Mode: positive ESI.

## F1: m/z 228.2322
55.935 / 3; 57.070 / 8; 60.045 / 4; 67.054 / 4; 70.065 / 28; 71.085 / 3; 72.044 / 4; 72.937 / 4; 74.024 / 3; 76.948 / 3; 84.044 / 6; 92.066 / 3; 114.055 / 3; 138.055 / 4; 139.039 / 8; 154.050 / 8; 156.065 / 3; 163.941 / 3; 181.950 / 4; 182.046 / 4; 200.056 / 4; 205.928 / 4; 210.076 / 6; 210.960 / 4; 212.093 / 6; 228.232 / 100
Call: Ion C14H30NO+, likely [M+H]+ of C14H29NO; structure open. RT = 1.5 min

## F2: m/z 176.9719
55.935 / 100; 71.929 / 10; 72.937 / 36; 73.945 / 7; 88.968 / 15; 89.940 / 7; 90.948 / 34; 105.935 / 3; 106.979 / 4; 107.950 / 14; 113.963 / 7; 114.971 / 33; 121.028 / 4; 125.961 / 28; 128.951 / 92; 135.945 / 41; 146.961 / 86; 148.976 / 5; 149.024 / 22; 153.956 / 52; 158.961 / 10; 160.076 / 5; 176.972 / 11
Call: Reads as inorganic or metal-containing ion. Estimated probability 0.80. RT = 1.5 min

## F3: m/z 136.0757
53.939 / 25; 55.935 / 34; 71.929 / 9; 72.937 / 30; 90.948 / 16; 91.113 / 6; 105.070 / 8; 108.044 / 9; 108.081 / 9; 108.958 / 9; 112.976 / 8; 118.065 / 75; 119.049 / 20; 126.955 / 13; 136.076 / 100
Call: Ion formula C8H10NO+; adduct and structure open. RT = 1.5 min

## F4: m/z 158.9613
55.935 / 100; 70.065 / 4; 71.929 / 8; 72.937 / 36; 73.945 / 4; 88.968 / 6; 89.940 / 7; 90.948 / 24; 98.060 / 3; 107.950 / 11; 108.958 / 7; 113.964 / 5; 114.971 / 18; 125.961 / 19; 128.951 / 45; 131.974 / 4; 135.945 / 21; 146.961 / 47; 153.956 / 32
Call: Reads as inorganic or metal-containing ion. Estimated probability 0.80. RT = 1.5 min

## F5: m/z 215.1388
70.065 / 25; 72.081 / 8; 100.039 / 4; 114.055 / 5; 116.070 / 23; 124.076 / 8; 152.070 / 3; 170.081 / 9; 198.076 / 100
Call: Ion C10H19N2O3+, likely [M+H]+ of C10H18N2O3; structure open. Much of the strong signal is not assigned to this ion. RT = 1.5 min

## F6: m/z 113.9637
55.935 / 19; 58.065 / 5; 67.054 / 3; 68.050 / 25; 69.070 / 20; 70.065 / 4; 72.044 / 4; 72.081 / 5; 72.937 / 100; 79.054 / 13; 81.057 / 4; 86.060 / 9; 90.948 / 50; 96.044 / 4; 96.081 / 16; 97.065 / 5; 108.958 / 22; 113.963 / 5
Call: Reads as iron adduct ion (FeC2H4NO+). Estimated probability 0.97. RT = 1.5 min

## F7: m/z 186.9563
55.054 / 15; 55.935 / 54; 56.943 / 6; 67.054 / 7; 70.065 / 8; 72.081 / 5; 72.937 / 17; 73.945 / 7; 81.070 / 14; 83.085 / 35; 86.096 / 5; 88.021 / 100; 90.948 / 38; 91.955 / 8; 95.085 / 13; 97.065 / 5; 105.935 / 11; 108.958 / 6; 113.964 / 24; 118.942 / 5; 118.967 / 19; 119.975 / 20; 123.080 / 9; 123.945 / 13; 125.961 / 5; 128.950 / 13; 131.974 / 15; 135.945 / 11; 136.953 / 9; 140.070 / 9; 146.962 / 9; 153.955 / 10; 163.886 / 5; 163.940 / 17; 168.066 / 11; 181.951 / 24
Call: Reads as inorganic or metal-containing ion. Estimated probability 0.80. RT = 1.5 min

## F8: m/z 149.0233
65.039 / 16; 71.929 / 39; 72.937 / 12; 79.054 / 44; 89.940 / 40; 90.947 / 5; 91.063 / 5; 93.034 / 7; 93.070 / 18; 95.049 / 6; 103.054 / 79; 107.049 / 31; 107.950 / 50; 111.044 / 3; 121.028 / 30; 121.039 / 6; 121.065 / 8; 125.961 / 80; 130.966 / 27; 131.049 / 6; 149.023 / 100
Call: Reads as inorganic or metal-containing ion. Estimated probability 0.80. RT = 1.5 min

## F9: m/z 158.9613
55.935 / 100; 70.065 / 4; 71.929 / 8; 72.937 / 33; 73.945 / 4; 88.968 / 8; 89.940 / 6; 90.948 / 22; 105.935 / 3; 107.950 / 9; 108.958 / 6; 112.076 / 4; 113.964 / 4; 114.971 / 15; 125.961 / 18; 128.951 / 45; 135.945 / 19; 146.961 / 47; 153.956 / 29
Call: Reads as inorganic or metal-containing ion. Estimated probability 0.80. RT = 1.6 min

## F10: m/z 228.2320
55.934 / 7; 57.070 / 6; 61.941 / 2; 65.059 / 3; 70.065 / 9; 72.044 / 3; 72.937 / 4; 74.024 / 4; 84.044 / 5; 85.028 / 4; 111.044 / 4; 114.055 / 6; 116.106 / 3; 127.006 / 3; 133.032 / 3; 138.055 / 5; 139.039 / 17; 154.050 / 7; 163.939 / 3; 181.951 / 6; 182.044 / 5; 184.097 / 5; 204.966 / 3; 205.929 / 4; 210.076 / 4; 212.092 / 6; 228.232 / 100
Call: Ion C14H30NO+, likely [M+H]+ of C14H29NO; structure open. RT = 1.6 min

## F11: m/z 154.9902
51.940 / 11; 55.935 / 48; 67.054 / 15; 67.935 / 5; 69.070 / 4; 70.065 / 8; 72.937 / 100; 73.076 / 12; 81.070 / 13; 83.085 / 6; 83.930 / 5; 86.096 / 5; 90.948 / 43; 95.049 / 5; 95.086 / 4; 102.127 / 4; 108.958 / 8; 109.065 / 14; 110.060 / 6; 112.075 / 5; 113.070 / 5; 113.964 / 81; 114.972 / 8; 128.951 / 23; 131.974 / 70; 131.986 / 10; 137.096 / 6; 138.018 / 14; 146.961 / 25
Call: Reads as inorganic or metal-containing ion. Estimated probability 0.80. RT = 1.6 min

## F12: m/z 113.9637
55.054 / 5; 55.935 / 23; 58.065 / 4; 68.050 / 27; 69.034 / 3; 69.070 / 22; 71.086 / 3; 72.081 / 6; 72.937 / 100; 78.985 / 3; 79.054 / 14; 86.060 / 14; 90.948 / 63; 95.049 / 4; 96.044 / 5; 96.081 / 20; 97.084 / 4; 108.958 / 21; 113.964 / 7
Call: Reads as iron adduct ion (FeC2H4NO+). Estimated probability 0.97. RT = 1.6 min

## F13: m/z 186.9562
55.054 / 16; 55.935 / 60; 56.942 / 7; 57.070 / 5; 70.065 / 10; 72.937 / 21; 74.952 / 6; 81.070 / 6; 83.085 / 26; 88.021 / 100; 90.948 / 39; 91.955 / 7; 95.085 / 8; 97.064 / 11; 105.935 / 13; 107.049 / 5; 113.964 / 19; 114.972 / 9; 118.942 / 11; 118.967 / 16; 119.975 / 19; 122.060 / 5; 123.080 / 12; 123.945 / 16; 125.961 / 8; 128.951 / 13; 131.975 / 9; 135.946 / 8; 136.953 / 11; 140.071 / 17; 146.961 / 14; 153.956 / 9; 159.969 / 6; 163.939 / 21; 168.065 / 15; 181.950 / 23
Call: Reads as inorganic or metal-containing ion. Estimated probability 0.80. RT = 1.6 min

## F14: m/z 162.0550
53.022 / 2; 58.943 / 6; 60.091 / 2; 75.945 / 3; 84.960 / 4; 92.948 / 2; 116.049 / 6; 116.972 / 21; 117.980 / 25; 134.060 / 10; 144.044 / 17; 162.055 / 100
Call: Ion C9H8NO2+, likely [M+H]+ of C9H7NO2; structure open. RT = 1.6 min

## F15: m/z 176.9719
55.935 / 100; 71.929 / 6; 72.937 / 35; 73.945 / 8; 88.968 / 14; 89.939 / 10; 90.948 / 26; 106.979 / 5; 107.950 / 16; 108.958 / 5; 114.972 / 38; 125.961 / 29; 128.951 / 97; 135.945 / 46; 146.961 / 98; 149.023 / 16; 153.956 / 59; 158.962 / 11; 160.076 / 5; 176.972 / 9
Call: Reads as inorganic or metal-containing ion. Estimated probability 0.80. RT = 1.6 min

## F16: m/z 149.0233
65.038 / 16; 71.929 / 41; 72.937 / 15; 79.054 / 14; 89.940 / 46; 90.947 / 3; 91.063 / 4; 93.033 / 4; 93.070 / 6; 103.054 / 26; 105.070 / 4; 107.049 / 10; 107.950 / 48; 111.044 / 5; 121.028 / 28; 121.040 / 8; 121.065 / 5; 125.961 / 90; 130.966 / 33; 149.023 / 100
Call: Reads as inorganic or metal-containing ion. Estimated probability 0.80. RT = 1.6 min

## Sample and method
Organism or sample type: Mus musculus
MS platform: Q Exactive
Study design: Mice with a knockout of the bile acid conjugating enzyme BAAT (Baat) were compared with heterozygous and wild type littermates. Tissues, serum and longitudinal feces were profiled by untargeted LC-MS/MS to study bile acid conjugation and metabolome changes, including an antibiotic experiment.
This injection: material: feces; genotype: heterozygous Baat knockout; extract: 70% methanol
Dataset: BAAT knockout mouse metabolome
